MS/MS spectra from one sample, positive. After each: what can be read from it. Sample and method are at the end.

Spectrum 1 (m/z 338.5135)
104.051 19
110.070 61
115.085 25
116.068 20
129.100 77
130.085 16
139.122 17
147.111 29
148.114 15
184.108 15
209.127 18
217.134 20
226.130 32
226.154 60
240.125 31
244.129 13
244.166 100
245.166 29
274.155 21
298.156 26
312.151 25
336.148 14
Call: Low-mass fragments fit 116.068 C5H10NO2+, 115.085 C5H11N2O+. tR 3.5 min.

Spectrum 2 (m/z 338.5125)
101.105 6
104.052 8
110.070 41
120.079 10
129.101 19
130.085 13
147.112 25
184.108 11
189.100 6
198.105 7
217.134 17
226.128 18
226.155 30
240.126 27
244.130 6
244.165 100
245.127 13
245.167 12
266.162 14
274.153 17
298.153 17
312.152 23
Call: Low-mass fragments fit 101.105 C5H13N2+. tR 3.6 min.

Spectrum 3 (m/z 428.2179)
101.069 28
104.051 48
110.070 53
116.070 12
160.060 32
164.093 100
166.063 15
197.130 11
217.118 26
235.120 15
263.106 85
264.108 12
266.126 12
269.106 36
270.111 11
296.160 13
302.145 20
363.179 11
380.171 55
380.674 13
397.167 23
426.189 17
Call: Low-mass fragments fit 116.070 C5H10NO2+, 101.069 C4H9N2O+. tR 3.6 min.

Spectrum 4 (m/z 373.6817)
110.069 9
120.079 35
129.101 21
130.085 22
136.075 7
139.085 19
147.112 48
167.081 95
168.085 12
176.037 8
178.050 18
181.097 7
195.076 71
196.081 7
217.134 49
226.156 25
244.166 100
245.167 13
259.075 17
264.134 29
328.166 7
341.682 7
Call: No confident match or formula. tR 4.0 min.

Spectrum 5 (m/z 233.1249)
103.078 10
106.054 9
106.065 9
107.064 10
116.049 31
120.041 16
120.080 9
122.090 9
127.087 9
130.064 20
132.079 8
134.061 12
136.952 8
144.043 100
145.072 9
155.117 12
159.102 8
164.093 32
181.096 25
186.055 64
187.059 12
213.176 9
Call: Tentative composition C11H18N2NaO2+. Another ion of the same compound would help confirm this. tR 4.2 min.

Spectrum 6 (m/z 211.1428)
98.058 20 C5H8NO+
103.052 11 C8H7+
105.068 12 C8H9+
114.089 24 C6H12NO+
120.042 12
120.079 7 C8H10N+
121.050 9
121.062 6 C8H9O+
122.057 4
138.126 30 C9H16N+
149.069 8 C8H9N2O+
154.073 20
155.153 5 C9H19N2+
164.093 100
165.095 4
183.150 11
211.144 43 precursor
Call: Tentative composition C11H19N2O2+. (p = 0.86). tR 4.2 min.
Chance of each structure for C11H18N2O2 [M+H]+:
  0.26 Cyclo(proline-leucine), CC(C)CC1NC(=O)C2CCCN2C1=O
  0.74 something else

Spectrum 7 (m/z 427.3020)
98.082 5
99.090 55 C5H11N2+
100.074 21 C5H10NO+
116.069 7 C5H10NO2+
120.079 8 C8H10N+
128.106 27 C7H14NO+
136.075 8 C8H10NO+
141.112 12 C6H13N4+
142.096 16 C6H12N3O+
156.102 9 C8H14NO2+
182.049 7
195.149 12 C11H19N2O+
211.144 5
212.176 19
237.171 10 C12H21N4O+
255.182 6
266.107 8
269.186 8
367.270 22 C19H35N4O3+
409.292 63 C20H37N6O3+
410.294 12
427.302 100 precursor
Call: Likely leupeptin, CC(=O)NC(CC(C)C)C(=O)NC(CC(C)C)C(=O)NC(C=O)CCCNC(=N)N or a close isomer (C20H38N6O4, [M+H]+). Likely class: Carboxylic acids and derivatives. (p = 0.79). tR 4.6 min.
Chance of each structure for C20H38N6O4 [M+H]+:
  0.24 leupeptin, CC(=O)NC(CC(C)C)C(=O)NC(CC(C)C)C(=O)NC(C=O)CCCNC(=N)N
  0.03 Acetyl-leucyl-isoleucyl-argininal, CCC(C)C(NC(=O)C(CC(C)C)NC(C)=O)C(=O)NC(C=O)CCCNC(=N)N
  0.73 something else

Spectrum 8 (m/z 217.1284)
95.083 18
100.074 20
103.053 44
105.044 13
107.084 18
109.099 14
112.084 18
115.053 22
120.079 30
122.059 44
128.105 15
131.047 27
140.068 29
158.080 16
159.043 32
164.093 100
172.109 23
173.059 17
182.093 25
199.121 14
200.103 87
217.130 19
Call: Tentative composition C8H17N4O3+. tR 5.0 min.

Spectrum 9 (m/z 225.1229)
95.083 9 C7H11+
103.053 24 C8H7+
105.069 8 C8H9+
109.099 8 C8H13+
120.080 100 C8H10N+
121.065 6 C8H9O+
124.076 8 C7H10NO+
133.064 8 C9H9O+
135.043 6 C8H7O2+
139.087 10 C7H11N2O+
142.097 10
145.063 12 C10H9O+
145.927 9
147.044 7 C9H7O2+
159.045 11
164.094 100
165.056 16
165.095 9
181.096 9 C9H13N2O2+
182.069 7
184.109 11
222.110 7
Call: Tentative composition C11H17N2O3+. (p = 0.68). tR 5.0 min.

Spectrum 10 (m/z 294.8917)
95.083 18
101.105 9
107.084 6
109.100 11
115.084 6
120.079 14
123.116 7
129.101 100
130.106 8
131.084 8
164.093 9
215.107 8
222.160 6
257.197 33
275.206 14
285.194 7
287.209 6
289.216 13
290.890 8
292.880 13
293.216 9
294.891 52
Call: Unknown. tR 6.0 min.

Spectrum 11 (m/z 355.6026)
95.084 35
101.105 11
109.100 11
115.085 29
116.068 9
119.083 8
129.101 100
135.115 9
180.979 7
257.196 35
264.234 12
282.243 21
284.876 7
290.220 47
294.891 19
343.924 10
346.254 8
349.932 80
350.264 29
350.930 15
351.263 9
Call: Low-mass fragments fit 116.068 C5H10NO2+, 115.085 C5H11N2O+, 101.105 C5H13N2+. tR 6.2 min.

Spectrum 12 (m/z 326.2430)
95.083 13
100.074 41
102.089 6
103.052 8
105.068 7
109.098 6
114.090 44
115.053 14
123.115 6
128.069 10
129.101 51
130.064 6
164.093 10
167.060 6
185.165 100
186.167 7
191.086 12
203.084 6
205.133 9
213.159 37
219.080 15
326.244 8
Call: Tentative formulas, best first: C17H32N3O3+ 0.27. tR 7.2 min.

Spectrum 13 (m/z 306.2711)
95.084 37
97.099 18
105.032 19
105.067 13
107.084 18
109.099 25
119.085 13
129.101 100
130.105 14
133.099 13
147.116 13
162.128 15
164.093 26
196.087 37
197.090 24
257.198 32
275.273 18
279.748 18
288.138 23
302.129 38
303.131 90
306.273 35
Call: Low-mass fragments fit 97.099 C7H13+. tR 7.5 min.

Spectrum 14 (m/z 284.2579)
95.084 65 C7H11+
97.099 36 C7H13+
100.110 100 C6H14N+
105.068 71 C8H9+
109.100 45 C8H13+
121.099 27 C9H13+
122.096 37 C8H12N+
123.115 26 C9H15+
129.101 70
135.113 30
147.114 19 C11H15+
149.132 19 C11H17+
151.084 18
157.138 47
185.165 35
210.148 33
213.158 25
257.197 15
257.735 21
266.740 50
267.243 24
275.252 27
Call: Likely formula C17H33NO2 ([M+H]+, ion C17H34NO2+). This scan alone may not settle the call. (p = 0.87). tR 7.6 min.

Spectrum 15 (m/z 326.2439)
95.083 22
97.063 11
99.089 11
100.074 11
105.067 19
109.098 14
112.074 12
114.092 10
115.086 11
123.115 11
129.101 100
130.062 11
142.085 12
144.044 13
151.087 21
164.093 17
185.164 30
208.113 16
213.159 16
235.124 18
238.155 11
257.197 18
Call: Low-mass fragments fit 115.086 C5H11N2O+. Tentative formulas, best first: C17H32N3O3+ 0.12. tR 7.7 min.

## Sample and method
Species: Xenorhabdus
Mass spectrometer: impact
Preparation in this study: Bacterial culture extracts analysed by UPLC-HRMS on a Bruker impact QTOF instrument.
Project: Xenorhabdus Photorhabdus GoetheUni
Repository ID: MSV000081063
